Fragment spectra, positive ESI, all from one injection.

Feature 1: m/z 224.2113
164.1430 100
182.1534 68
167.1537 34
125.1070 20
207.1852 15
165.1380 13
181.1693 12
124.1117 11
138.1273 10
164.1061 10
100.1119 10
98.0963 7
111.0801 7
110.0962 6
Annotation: Precursor loses NH3 to 207.1852, C3H9N to 165.1380. C13H26N3+; most likely C13H25N3 as [M+H]+. No structure assigned. Confidence 0.87. Eluted at 86.8 min.
Candidates for C13H25N3 [M+H]+, with the chance of each: CC(C)C1N2CC3(C)CN1CC(C)(C2)C3N, p=0.11; something else, p=0.89

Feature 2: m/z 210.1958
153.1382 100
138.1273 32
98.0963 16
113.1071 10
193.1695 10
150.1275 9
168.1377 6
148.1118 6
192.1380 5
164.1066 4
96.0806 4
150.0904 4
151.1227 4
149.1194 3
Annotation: C12H24N3+; most likely C12H23N3 as [M+H]+. No structure assigned. Confidence 0.85. Eluted at 87.2 min.

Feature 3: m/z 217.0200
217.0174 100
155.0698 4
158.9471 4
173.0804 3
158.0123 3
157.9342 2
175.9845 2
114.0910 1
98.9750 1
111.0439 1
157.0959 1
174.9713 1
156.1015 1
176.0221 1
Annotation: No confident formula. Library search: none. Eluted at 87.4 min.

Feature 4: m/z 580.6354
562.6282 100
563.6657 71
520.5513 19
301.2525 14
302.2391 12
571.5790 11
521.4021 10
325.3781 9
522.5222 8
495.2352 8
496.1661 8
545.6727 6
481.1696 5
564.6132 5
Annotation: Precursor loses H2O to 562.6282. Best ion formula, uncertain: C39H82NO+. Eluted at 87.5 min.

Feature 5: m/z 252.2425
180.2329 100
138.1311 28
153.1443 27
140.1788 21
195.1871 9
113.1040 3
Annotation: The ion is C15H30N3+. This scan alone may not settle the call. Some main peaks are unassigned, so the spectrum may be mixed. Eluted at 87.6 min.

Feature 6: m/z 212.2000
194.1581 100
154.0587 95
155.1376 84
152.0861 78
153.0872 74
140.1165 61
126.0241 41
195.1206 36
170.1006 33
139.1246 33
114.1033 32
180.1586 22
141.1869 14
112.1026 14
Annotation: Best ion formula, uncertain: C13H26NO+. Some main peaks are unassigned, so the spectrum may be mixed. Eluted at 88.3 min.

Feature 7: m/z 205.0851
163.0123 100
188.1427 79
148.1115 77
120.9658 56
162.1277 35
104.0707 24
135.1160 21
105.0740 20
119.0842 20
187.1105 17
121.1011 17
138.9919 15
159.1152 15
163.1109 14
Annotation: Small ions: 121.1011 C9H13+. No confident formula. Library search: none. Eluted at 88.5 min.

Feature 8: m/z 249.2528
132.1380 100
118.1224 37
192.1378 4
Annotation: Small ions: 132.1380 C7H18NO+, 118.1224 C6H16NO+. No confident formula. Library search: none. Eluted at 88.6 min.

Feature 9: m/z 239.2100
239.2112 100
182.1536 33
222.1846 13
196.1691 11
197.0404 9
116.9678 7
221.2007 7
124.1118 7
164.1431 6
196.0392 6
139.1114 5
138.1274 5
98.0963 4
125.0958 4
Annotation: Precursor loses NH3 to 222.1846, H2O to 221.2007. C14H27N2O+; most likely C14H26N2O as [M+H]+. No structure assigned. Confidence 0.71. Eluted at 88.9 min.

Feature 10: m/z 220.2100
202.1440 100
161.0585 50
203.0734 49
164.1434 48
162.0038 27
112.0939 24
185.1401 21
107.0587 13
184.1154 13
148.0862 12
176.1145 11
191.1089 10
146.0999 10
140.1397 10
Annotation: No confident formula. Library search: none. Eluted at 89.0 min.

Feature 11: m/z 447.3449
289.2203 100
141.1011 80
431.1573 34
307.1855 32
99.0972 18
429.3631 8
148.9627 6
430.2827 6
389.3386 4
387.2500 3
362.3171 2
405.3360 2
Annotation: Best ion formula, uncertain: C28H47O4+. Some main peaks are unassigned, so the spectrum may be mixed. Eluted at 89.3 min.

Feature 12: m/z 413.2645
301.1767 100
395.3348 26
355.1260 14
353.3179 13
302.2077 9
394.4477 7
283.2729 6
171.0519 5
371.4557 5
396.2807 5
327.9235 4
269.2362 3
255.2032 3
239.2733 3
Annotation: Best ion formula, uncertain: C24H38NaO4+. Class: Phenol esters. Confidence 0.72. Eluted at 89.4 min.

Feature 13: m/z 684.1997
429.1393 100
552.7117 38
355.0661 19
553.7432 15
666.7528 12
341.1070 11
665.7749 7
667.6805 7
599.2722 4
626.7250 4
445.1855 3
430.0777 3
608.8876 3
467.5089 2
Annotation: Reads as siloxane background ion. This scan alone may not settle the call. Confidence 0.93. Eluted at 89.6 min.

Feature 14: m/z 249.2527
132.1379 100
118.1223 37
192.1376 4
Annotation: Small ions: 132.1379 C7H18NO+, 118.1223 C6H16NO+. No confident formula. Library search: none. Eluted at 89.7 min.

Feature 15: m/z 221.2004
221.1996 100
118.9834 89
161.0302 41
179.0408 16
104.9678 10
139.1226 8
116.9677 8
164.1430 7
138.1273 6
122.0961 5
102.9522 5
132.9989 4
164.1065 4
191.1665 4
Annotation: Small ions: 164.1430 C11H18N+, 139.1226 C8H15N2+, 138.1273 C9H16N+, 122.0961 C8H12N+. No confident formula. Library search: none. Eluted at 90.0 min.

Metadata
Species: Homo sapiens
MS platform: LTQ Orbitrap Velos
Method: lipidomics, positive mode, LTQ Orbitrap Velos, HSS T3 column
Material: primary human airway epithelial cells
Extract: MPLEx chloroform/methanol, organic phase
Treatment: mock infection
Time: 48 h
Project: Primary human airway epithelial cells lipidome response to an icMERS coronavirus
